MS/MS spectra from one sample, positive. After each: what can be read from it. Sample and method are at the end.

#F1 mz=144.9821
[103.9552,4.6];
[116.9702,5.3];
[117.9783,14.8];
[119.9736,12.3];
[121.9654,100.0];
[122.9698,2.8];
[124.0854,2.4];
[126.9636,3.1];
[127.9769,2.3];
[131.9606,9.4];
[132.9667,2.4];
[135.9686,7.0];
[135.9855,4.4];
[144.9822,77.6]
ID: Reads as inorganic or metal-containing ion. Confidence 0.80. Observed at 10.0 min.

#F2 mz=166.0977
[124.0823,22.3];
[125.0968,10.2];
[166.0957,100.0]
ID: Tentative composition C8H12N3O+. A better scan would help confirm this. Observed at 9.9 min.

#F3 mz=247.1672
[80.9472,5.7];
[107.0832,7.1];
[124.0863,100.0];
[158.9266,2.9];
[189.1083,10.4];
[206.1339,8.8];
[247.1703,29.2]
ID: Tentative composition C12H19N6+. A better scan would help confirm this. Confidence 0.78. Observed at 9.9 min.
Assigned peaks: m/z 124.0863 C6H10N3+ (C6H9N3 lost)

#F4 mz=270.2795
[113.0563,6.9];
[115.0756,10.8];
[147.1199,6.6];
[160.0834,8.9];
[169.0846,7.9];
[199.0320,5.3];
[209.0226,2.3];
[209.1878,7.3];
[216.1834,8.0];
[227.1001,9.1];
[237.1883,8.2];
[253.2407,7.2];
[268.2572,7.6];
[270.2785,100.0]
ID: Tentative composition C17H36NO+. A better scan would help confirm this. Observed at 9.7 min.

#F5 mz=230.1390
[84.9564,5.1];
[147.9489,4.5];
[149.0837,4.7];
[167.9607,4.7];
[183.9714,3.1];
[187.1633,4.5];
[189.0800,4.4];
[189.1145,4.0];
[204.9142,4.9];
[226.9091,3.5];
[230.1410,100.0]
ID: Tentative composition C12H16N5+. This ion alone may not settle the call. Observed at 10.0 min.

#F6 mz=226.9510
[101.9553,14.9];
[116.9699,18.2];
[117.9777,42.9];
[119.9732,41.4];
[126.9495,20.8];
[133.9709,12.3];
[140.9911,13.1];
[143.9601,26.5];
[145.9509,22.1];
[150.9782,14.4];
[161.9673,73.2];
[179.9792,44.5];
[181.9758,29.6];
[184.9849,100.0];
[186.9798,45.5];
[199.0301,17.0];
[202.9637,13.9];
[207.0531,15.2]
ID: Reads as inorganic or metal-containing ion. Confidence 0.80. Observed at 10.0 min.

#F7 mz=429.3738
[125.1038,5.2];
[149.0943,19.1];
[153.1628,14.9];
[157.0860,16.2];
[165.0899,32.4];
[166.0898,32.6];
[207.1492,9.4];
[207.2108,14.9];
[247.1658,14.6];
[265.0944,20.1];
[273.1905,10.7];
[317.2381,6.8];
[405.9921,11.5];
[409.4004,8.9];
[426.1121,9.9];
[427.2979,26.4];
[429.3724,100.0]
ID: The ion is C29H49O2+. A better scan would help confirm this. Observed at 9.7 min.

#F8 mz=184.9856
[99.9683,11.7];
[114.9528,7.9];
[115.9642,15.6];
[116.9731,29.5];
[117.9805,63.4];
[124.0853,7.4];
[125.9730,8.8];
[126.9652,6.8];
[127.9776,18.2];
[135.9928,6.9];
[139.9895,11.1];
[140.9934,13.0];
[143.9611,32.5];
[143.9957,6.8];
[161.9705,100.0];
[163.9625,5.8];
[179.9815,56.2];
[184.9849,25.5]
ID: Reads as inorganic or metal-containing ion. Confidence 0.80. Observed at 10.0 min.

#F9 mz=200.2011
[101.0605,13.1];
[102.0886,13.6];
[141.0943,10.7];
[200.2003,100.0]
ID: Tentative composition C12H26NO+. Observed at 9.7 min.

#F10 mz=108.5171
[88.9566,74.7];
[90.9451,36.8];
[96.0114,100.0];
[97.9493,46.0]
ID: Reads as inorganic or metal-containing ion. A better scan would help confirm this. Confidence 0.77. Observed at 10.0 min.

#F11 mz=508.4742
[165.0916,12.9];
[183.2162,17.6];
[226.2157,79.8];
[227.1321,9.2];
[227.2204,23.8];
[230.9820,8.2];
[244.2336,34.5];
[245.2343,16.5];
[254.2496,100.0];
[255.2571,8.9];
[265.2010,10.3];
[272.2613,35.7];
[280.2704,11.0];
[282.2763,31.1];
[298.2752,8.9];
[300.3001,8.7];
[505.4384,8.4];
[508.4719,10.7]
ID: Tentative composition C32H62NO3+. A better scan would help confirm this. Observed at 9.7 min.

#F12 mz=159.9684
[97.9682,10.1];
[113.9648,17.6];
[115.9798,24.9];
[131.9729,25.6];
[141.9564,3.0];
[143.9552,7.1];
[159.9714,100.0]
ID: Reads as inorganic or metal-containing ion. Confidence 0.80. Observed at 10.0 min.

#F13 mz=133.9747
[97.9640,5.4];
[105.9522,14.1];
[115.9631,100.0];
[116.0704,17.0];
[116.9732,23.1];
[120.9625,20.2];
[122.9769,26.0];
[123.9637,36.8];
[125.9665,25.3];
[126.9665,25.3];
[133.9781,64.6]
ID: Reads as inorganic or metal-containing ion. A better scan would help confirm this. Confidence 0.60. Observed at 10.0 min.

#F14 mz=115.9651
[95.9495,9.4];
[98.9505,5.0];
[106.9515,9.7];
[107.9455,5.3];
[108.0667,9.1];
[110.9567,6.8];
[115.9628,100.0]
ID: Reads as inorganic or metal-containing ion. A better scan would help confirm this. Confidence 0.63. Observed at 10.0 min.

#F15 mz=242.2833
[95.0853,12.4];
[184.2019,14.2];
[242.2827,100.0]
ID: The ion is C16H36N+. A better scan would help confirm this. Observed at 9.9 min.

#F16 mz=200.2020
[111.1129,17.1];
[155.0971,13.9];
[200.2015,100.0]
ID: Tentative composition C12H26NO+. A better scan would help confirm this. Observed at 9.7 min.

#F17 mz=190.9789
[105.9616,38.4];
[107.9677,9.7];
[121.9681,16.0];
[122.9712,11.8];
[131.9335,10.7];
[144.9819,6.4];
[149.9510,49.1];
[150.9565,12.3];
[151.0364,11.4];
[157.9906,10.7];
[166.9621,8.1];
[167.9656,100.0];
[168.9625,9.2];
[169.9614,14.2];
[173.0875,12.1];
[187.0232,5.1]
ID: Reads as inorganic or metal-containing ion. Confidence 0.80. Observed at 10.0 min.

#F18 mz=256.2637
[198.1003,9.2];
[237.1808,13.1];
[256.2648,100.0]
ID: Tentative composition C16H34NO+. A better scan would help confirm this. Observed at 9.8 min.

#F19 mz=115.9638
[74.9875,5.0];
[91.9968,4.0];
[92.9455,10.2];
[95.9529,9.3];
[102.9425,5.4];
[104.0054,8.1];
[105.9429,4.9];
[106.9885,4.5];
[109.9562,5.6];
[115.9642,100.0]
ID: Reads as inorganic or metal-containing ion. A better scan would help confirm this. Confidence 0.66. Observed at 10.0 min.

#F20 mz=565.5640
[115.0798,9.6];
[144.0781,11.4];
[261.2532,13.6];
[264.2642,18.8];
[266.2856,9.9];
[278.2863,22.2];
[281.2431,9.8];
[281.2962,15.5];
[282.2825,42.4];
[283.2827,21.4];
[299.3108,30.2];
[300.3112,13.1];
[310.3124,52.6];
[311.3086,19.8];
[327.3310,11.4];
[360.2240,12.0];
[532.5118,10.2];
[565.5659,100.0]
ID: Tentative composition C36H73N2O2+. Observed at 9.7 min.

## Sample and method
Species: Homo sapiens
Mass spectrometer: maXis
Preparation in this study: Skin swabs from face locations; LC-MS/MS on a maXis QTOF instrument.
Run details: treatment: Colgate facial cleanser; time: day 14, 0 hours after use; material: facial skin swab
Data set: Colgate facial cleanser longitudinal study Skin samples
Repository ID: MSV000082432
